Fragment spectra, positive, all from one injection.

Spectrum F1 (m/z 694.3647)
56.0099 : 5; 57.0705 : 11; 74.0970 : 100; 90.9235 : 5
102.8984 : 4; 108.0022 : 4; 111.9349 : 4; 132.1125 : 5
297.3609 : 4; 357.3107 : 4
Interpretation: By mass alone: 74.0970 C4H12N+, 57.0705 C4H9+. Retention time: 8.2 min.

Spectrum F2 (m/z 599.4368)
57.0342 : 4 <C3H5O+>; 57.0707 : 2; 59.0498 : 100 <C3H7O+>; 74.0970 : 15
75.1001 : 3; 114.9635 : 3; 115.0763 : 4; 117.0911 : 16 <C6H13O2+>
175.1329 : 3; 218.0204 : 11; 218.0464 : 5; 303.3132 : 3
326.3876 : 3; 333.7411 : 2; 471.5135 : 3
Interpretation: [M+H]+ of C30H62O11; probably PPG (10), CC(O)COC(C)COC(C)COC(C)COC(C)COC(C)COC(C)COC(C)COC(C)COC(C)CO or a near isomer. Likely class: Organooxygen compounds. Retention time: 8.2 min.
Structure candidates for C30H62O11 [M+H]+, most likely first: PPG (10), CC(O)COC(C)COC(C)COC(C)COC(C)COC(C)COC(C)COC(C)COC(C)COC(C)CO (44%); CC(O)COC(C)COC(C)COC(C)COC(C)COCC(C)OCC(C)OCC(C)OCC(C)OCC(C)O (11%); not listed (45%)

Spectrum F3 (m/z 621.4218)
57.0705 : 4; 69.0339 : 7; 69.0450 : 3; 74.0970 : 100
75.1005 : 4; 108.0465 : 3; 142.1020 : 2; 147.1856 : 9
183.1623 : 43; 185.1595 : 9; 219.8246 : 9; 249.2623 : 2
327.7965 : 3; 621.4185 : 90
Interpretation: By mass alone: 74.0970 C4H12N+, 69.0339 C4H5O+. Ranked ion formulas (unconfirmed): C33H57N4O7+, score 0.09. Retention time: 8.2 min.

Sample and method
Source given for the study: environmental samples
Instrument: Q Exactive
Sample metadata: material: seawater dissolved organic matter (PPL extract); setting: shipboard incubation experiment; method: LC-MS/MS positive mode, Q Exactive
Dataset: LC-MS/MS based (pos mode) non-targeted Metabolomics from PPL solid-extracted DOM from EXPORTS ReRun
